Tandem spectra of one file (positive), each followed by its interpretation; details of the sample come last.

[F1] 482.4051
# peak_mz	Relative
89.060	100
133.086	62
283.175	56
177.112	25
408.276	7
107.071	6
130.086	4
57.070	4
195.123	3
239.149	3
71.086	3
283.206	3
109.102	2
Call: Ion C25H56NO7+, likely [M+NH4]+ of C25H52O7; structure open. Likely class: Organooxygen compounds. Confidence 0.88. tR 729 s.
Peaks:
m/z 283.175 C12H27O7+
m/z 107.071 C4H11O3+
Ranked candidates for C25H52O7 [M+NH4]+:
CCCCCCCCCCCCCOCCOCCOCCOCCOCCOCCO (27%)
CCCCCCCCCCCC(C)OCCOCCOCCOCCOCCOCCO (in silico) (8%)
not listed (65%)

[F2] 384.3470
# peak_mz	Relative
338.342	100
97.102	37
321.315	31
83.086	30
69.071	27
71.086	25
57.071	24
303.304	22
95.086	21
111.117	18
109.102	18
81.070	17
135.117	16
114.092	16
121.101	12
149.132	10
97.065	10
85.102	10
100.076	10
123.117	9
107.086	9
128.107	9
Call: Ion C23H46NO3+, likely [M+H]+ of C23H45NO3; structure open. Confidence 0.95. tR 733 s.
Peaks:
m/z 321.315 C22H41O+ (CH5NO2 lost)
m/z 149.132 C11H17+
m/z 135.117 C10H15+
m/z 128.107 C7H14NO+
m/z 123.117 C9H15+
m/z 121.101 C9H13+
m/z 114.092 C6H12NO+
m/z 111.117 C8H15+
m/z 109.102 C8H13+
m/z 107.086 C8H11+
m/z 100.076 C5H10NO+
m/z 97.102 C7H13+
m/z 97.065 C6H9O+
m/z 95.086 C7H11+
m/z 85.102 C6H13+
m/z 83.086 C6H11+
m/z 81.070 C6H9+
m/z 71.086 C5H11+
m/z 69.071 C5H9+
m/z 57.071 C4H9+
Ranked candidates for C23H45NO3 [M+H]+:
23-amino-23-oxotricosanoic acid, NC(=O)CCCCCCCCCCCCCCCCCCCCCC(=O)O (14%)
not listed (86%)

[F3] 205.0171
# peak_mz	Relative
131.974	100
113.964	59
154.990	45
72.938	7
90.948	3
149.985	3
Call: Reads as inorganic or metal-containing ion. Confidence 0.80. tR 734 s.

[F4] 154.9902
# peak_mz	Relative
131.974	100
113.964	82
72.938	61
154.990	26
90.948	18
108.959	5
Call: Reads as inorganic or metal-containing ion. Confidence 0.80. tR 722 s.

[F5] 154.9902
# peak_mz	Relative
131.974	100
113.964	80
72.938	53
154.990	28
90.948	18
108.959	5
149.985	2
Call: Reads as inorganic or metal-containing ion. Confidence 0.80. tR 729 s.

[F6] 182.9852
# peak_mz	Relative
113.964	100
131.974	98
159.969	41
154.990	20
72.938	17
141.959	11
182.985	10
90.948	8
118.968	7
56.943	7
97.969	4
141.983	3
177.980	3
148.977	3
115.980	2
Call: Reads as inorganic or metal-containing ion. Confidence 0.80. tR 734 s.

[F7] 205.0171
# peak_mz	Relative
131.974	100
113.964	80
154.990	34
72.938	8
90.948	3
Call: Reads as inorganic or metal-containing ion. Confidence 0.80. tR 715 s.

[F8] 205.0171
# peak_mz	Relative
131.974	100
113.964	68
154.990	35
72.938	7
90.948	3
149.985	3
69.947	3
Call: Reads as inorganic or metal-containing ion. Confidence 0.80. tR 728 s.

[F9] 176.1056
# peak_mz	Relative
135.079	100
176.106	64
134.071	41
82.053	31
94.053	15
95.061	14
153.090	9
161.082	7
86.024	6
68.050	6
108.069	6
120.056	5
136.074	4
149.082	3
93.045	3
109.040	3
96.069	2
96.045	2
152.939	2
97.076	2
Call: Fragments with one fitting formula: 161.082 C8H9N4+, 134.071 C7H8N3+, 120.056 C6H6N3+, 68.050 C4H6N+. No confident formula. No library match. tR 733 s.

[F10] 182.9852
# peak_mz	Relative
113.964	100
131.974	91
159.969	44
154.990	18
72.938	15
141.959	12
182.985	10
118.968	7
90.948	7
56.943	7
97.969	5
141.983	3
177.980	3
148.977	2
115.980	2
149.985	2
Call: Reads as inorganic or metal-containing ion. Confidence 0.80. tR 727 s.

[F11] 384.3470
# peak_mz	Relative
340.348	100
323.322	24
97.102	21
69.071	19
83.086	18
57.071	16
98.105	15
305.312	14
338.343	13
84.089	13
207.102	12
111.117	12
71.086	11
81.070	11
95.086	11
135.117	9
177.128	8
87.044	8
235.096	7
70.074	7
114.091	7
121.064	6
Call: Best ion formula, uncertain: C23H46NO3+. Some main peaks are unassigned, so the spectrum may be mixed. tR 726 s.

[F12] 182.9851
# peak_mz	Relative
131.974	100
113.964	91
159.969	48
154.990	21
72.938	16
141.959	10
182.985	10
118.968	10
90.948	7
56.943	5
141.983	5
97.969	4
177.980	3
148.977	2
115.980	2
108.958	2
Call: Reads as inorganic or metal-containing ion. Confidence 0.80. tR 721 s.

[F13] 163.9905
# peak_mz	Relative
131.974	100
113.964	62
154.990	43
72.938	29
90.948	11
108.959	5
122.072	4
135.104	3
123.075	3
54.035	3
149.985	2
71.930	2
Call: Reads as iron adduct ion (FeC5H6N3+). Confidence 0.79. tR 717 s.

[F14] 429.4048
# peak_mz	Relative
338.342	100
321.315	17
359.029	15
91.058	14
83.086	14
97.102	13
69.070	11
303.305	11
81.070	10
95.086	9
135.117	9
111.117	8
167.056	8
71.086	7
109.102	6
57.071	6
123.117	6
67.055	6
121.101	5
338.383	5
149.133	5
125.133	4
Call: Best ion formula, uncertain: C25H53N2O3+. Confidence 0.78. tR 725 s.
Peaks:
m/z 338.342 C22H44NO+ (C3H9NO2 lost)
m/z 303.305 C22H39+
m/z 149.133 C11H17+
m/z 135.117 C10H15+
m/z 125.133 C9H17+
m/z 123.117 C9H15+
m/z 121.101 C9H13+
m/z 111.117 C8H15+
m/z 109.102 C8H13+
m/z 97.102 C7H13+
m/z 95.086 C7H11+
m/z 83.086 C6H11+
m/z 81.070 C6H9+
m/z 71.086 C5H11+
m/z 69.070 C5H9+
m/z 67.055 C5H7+
m/z 57.071 C4H9+

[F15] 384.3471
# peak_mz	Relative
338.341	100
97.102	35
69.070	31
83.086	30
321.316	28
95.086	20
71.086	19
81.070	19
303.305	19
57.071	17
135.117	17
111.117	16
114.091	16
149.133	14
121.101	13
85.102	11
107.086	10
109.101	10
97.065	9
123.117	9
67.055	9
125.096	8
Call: Ion C23H46NO3+, likely [M+H]+ of C23H45NO3; structure open. Confidence 0.98. tR 723 s.
Peaks:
m/z 321.316 C22H41O+ (CH5NO2 lost)
m/z 303.305 C22H39+ (CH7NO3 lost)
m/z 149.133 C11H17+
m/z 135.117 C10H15+
m/z 125.096 C8H13O+
m/z 123.117 C9H15+
m/z 121.101 C9H13+
m/z 114.091 C6H12NO+
m/z 111.117 C8H15+
m/z 109.101 C8H13+
m/z 107.086 C8H11+
m/z 97.102 C7H13+
m/z 97.065 C6H9O+
m/z 95.086 C7H11+
m/z 85.102 C6H13+
m/z 83.086 C6H11+
m/z 81.070 C6H9+
m/z 71.086 C5H11+
m/z 69.070 C5H9+
m/z 67.055 C5H7+
m/z 57.071 C4H9+

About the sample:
Source given for the study: dissolved organic matter
Instrument: Q Exactive Plus
Preparation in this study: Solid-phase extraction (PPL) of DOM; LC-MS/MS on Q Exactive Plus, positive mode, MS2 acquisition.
Study design: An interlaboratory study of dissolved organic matter (DOM) analysed by LC-MS/MS. Sample types appear to include a DOM extract (A), dilutions or mixtures with M (A5M, A15M, A45M), M alone, and a solid-phase extraction blank. Triplicate injections per sample.
Material: dissolved organic matter, PPL extract
Title: NIOZ data for DOM interlaboratory study
Repository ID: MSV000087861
